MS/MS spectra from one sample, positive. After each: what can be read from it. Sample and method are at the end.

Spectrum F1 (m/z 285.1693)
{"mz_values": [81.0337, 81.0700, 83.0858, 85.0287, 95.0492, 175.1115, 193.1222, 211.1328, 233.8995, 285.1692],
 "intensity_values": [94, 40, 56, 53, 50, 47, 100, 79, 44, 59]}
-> Fragments: 193.1222 C12H17O2+, 81.0337 C5H5O+. C15H25O5+; most likely C15H24O5 as [M+H]+. No structure assigned. Confidence 0.71. It comes off at 5.5 min.
Ranked candidates for C15H24O5 [M+H]+: O=C(CCCCCCCc1ccco1)OCC(O)CO (in silico), p=0.11; CCC=CCC1C(=O)CCC1CC(=O)OCC(O)CO, p=0.10; something else, p=0.79

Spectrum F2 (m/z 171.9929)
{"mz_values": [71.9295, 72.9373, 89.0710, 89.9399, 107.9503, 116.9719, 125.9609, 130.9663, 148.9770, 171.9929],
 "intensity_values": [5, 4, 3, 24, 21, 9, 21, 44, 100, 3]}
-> Likely inorganic or metal-containing ion. Confidence 0.80. It comes off at 5.5 min.

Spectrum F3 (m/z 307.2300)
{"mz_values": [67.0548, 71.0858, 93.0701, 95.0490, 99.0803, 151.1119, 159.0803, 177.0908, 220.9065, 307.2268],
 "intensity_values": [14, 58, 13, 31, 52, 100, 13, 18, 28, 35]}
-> Candidate ion formulas, none certain: C16H35O3S+ 0.58. Top candidate: [M+H]+ of C16H34O3S. Under C16H35O3S+: main product ions: 151.1119 C10H15O+, 99.0803 C6H11O+, 95.0490 C6H7O+, 93.0701 C7H9+, 71.0858 C5H11+, 67.0548 C5H7+. It comes off at 5.5 min.

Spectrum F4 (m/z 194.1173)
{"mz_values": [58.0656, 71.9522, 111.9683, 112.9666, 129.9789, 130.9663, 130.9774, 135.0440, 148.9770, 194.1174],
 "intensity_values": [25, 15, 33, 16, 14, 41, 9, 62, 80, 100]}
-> Fragment formulas: 135.0440 C8H7O2+, 58.0656 C3H8N+. Ion formula C11H16NO2+; adduct and structure open. Some main peaks are unassigned, so the spectrum may be mixed. It comes off at 5.5 min.

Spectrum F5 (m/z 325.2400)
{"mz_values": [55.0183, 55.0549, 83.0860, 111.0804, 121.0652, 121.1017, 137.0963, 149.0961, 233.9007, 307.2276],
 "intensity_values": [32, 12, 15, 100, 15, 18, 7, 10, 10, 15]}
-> Peaks explained: 111.0804 C7H11O+, 55.0183 C3H3O+. Tentative composition C19H33O4+. Confidence 0.72. It comes off at 5.5 min.

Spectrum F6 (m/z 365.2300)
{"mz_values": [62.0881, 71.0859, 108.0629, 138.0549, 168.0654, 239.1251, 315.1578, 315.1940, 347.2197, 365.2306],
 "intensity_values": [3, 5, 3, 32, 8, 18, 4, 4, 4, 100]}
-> Tentative composition C19H34NaO5+. This ion alone may not settle the call. It comes off at 5.5 min.

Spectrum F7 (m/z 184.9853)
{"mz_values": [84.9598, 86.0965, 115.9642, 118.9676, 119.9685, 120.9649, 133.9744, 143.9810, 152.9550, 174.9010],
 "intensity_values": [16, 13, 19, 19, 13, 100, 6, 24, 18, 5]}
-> Likely inorganic or metal-containing ion. Confidence 0.80. It comes off at 5.5 min.

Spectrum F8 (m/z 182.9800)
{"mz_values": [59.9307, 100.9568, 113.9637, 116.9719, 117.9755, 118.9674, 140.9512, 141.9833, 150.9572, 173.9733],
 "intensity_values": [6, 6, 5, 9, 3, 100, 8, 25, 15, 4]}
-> Likely inorganic or metal-containing ion. Confidence 0.80. It comes off at 5.5 min.

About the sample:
Organism or sample type: Mus musculus
MS platform: Q Exactive
Sex: female
Material: uterus
Extract: methanol-water (1:1)
Method: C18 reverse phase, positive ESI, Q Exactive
Project: ABX 3D Mouse Plates 17-21
Tags: Antibiotics, mouse models
Accession: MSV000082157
